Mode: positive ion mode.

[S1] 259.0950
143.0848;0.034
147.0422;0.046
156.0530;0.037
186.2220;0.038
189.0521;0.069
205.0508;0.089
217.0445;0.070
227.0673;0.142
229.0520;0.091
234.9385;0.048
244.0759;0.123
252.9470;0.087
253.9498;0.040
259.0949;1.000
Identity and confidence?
Ion formula C15H15O4+; adduct and structure open. This scan alone may not settle the call. RT = 8.0 min

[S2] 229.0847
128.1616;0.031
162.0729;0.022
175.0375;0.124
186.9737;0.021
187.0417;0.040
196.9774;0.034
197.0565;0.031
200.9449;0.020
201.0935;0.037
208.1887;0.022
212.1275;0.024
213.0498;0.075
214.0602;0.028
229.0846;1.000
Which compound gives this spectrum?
Ion formula C14H13O3+; adduct and structure open. This scan alone may not settle the call. RT = 8.2 min

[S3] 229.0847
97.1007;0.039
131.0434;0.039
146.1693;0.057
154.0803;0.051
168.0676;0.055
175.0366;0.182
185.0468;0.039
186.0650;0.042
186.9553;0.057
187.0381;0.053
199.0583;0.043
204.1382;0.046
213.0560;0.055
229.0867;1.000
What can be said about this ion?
Ion formula C14H13O3+; adduct and structure open. This scan alone may not settle the call. RT = 7.7 min

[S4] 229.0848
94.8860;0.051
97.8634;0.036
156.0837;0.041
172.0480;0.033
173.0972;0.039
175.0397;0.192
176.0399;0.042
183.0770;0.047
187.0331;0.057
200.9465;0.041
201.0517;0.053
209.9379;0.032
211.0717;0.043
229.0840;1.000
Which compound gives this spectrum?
Ion formula C14H13O3+; adduct and structure open. This scan alone may not settle the call. RT = 8.4 min

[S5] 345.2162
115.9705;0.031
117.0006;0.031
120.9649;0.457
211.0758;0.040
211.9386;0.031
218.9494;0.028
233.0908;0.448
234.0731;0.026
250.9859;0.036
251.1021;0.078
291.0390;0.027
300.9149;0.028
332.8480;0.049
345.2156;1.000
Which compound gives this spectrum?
Ion formula C16H35NaO4P+; adduct and structure open. RT = 7.7 min

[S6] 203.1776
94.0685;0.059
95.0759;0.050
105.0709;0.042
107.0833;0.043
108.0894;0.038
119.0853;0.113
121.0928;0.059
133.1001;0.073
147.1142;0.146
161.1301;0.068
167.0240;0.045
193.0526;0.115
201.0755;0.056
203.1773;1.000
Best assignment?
Ion formula C15H23+; adduct and structure open. This scan alone may not settle the call. RT = 7.9 min

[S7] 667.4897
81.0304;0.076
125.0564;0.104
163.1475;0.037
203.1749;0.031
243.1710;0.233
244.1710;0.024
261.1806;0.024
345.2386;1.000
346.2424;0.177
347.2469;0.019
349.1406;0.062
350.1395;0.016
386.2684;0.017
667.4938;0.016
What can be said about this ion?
Best ion formula, uncertain: C40H68NaO6+. (p = 0.57). RT = 8.0 min.
Annotated peaks: 81.0304 C3H6NaO+ | 125.0564 C5H10NaO2+ | 243.1710 C15H24NaO+ | 345.2386 C20H34NaO3+ | 667.4938 precursor

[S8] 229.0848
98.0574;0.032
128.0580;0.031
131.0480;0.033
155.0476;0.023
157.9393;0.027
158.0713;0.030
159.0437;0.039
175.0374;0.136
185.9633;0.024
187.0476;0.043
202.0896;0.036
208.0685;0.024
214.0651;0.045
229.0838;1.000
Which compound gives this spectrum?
Best ion formula, uncertain: C14H13O3+. RT = 7.7 min

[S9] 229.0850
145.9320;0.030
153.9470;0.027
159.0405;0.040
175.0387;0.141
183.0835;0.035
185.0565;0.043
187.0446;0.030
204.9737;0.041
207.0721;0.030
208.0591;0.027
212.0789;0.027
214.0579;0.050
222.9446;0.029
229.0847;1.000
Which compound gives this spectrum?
Best ion formula, uncertain: C14H13O3+. RT = 8.2 min

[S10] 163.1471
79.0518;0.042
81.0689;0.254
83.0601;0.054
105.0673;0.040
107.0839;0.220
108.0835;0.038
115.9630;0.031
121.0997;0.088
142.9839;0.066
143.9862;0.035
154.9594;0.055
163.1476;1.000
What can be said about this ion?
Ion formula C12H19+; adduct and structure open. This scan alone may not settle the call. RT = 8.0 min

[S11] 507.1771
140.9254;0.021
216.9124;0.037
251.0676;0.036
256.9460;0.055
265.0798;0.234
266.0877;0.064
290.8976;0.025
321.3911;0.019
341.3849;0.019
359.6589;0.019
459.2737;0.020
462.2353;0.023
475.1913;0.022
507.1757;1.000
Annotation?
Best ion formula, uncertain: C30H28NaO6+. This scan alone may not settle the call. RT = 7.8 min

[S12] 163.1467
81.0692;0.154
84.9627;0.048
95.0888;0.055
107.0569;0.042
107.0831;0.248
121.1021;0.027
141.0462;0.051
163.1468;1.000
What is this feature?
Ion formula C12H19+; adduct and structure open. This scan alone may not settle the call. RT = 7.9 min

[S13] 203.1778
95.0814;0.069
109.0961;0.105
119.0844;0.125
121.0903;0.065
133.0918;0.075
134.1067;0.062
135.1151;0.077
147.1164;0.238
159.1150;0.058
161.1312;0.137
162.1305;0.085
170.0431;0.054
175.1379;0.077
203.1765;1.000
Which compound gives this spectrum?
Ranked ion formulas (unconfirmed): C15H23+ (26% of fragment height). Losses from the precursor: C3H6 to 161.1312, C4H8 to 147.1164, C5H8 to 135.1151. RT = 8.0 min

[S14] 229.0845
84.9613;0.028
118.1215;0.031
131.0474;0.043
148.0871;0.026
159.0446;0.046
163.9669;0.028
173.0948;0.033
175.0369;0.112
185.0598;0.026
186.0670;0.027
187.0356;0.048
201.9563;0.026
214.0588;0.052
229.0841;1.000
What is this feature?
Ion formula C14H13O3+; adduct and structure open. This scan alone may not settle the call. RT = 8.3 min

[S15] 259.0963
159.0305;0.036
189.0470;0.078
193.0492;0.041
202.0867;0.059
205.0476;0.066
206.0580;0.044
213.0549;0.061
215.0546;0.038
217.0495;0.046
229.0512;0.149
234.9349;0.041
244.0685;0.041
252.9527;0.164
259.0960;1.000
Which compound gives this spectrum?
Best ion formula, uncertain: C15H15O4+. RT = 8.0 min

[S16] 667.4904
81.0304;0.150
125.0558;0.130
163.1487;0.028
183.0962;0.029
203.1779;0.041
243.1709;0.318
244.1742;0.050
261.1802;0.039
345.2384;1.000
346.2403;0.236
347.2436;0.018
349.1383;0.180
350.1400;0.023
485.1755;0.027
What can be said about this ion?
Best ion formula, uncertain: C40H68NaO6+. (p = 0.57). RT = 8.0 min.
Annotated peaks: 81.0304 C3H6NaO+ | 125.0558 C5H10NaO2+ | 243.1709 C15H24NaO+ | 345.2384 C20H34NaO3+

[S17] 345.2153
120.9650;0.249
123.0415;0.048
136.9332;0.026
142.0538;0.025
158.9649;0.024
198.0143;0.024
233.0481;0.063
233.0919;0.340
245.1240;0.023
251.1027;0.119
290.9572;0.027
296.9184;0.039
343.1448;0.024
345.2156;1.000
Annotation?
Tentatively Bis(2-ethylhexyl) phosphate, CCCCC(CC)COP(=O)(O)OCC(CC)CCCC (C16H35O4P, [M+Na]+). RT = 7.8 min

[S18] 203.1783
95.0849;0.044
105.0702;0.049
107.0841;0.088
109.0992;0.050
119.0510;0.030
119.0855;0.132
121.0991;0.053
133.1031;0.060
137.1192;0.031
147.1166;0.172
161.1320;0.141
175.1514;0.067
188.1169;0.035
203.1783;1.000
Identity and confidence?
Likely formula C15H24O ([M+H-H2O]+, ion C15H23+). This scan alone may not settle the call. (p = 0.78). RT = 8.0 min.
Possible structures for C15H24O [M+H-H2O]+ (probability): CC1=C2C=C(C(C)C)CCC2(C)C(O)CC1: 15% | CC(C)C1=CC2=C(CCC2(C)O)C(C)CC1: 10% | other: 75%
Annotated peaks: 95.0849 C7H11+ | 105.0702 C8H9+ (C7H14 lost) | 107.0841 C8H11+ (C7H12 lost) | 119.0855 C9H11+ (C6H12 lost) | 147.1166 C11H15+ (C4H8 lost) | 161.1320 C12H17+ (C3H6 lost) | 203.1783 precursor

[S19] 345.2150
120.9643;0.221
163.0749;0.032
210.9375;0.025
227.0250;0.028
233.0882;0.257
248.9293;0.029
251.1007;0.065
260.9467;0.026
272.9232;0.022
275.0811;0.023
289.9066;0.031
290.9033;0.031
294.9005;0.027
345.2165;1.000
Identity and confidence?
Ion formula C16H35NaO4P+; adduct and structure open. This scan alone may not settle the call. RT = 7.7 min

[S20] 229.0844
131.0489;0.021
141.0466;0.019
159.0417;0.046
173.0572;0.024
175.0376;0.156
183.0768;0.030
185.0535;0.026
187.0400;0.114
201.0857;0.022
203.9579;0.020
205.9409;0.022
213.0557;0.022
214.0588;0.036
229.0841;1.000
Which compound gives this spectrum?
Best ion formula, uncertain: C14H13O3+. RT = 7.6 min

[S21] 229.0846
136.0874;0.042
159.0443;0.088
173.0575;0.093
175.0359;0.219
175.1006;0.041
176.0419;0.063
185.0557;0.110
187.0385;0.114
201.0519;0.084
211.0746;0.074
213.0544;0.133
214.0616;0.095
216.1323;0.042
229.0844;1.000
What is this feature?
Ion formula C14H13O3+; adduct and structure open. This scan alone may not settle the call. RT = 7.9 min

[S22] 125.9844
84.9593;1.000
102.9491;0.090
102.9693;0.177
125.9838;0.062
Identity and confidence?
Likely inorganic or metal-containing ion. This scan alone may not settle the call. (p = 0.72). RT = 8.4 min

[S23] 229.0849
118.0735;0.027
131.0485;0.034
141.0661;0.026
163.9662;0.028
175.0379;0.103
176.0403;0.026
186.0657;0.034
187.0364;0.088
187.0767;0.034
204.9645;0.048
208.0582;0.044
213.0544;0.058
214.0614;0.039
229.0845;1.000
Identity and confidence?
Best ion formula, uncertain: C14H13O3+. RT = 8.3 min

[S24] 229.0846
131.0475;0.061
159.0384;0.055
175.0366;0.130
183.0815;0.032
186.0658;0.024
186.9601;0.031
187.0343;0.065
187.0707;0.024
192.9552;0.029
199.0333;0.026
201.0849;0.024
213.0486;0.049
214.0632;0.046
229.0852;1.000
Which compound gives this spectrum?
Best ion formula, uncertain: C14H13O3+. RT = 8.4 min

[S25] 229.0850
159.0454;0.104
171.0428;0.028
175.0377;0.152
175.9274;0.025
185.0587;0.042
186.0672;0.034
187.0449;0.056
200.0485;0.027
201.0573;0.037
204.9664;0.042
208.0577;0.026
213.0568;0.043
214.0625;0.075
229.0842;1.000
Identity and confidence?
Likely formula C14H12O3 ([M+H]+, ion C14H13O3+). RT = 7.6 min

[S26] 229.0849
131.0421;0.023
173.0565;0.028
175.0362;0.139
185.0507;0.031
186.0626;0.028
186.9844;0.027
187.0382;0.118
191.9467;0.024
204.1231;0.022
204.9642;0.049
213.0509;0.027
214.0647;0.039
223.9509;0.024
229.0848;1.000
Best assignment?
Ion formula C14H13O3+; adduct and structure open. This scan alone may not settle the call. RT = 7.7 min

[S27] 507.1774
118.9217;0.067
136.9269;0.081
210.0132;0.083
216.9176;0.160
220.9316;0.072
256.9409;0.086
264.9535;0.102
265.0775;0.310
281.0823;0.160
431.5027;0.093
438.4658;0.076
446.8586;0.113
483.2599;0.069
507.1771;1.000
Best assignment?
Best ion formula, uncertain: C30H28NaO6+. This scan alone may not settle the call. RT = 7.8 min

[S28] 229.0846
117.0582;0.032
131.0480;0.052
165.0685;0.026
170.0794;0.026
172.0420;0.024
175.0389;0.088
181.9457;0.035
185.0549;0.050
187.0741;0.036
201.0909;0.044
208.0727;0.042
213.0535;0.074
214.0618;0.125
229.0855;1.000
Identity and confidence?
Best ion formula, uncertain: C14H13O3+. (p = 0.86). RT = 8.4 min.
Possible structures for C14H14O4 [M+H-H2O]+ (probability): Marmesin, CC(C)(O)C1Cc2cc3ccc(=O)oc3cc2O1: 10% | other: 90%
Annotated peaks: 131.0480 C9H7O+ (C5H6O2 lost) | 165.0685 C13H9+ (CH2O2 + H2O lost) | 175.0389 C10H7O3+ (C4H6 lost) | 187.0741 C12H11O2+ (C2H2O lost) | 201.0909 C13H13O2+ (CO lost) | 213.0535 C13H9O3+ (CH4 lost) | 229.0855 precursor

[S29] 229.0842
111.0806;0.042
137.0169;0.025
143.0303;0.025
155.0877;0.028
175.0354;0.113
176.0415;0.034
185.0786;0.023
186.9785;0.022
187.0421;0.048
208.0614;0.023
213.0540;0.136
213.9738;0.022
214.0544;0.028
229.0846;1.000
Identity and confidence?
Ion formula C14H13O3+; adduct and structure open. This scan alone may not settle the call. RT = 7.7 min

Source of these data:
Organism: Citrus sinensis
Mass spectrometer: maXis 4G
Preparation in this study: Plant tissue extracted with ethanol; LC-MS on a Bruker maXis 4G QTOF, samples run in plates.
Genotype: rootstock: Cleopatra Mandarin
Hlb disease rating: 3
Strain: Temple
Material: Budwood
Study: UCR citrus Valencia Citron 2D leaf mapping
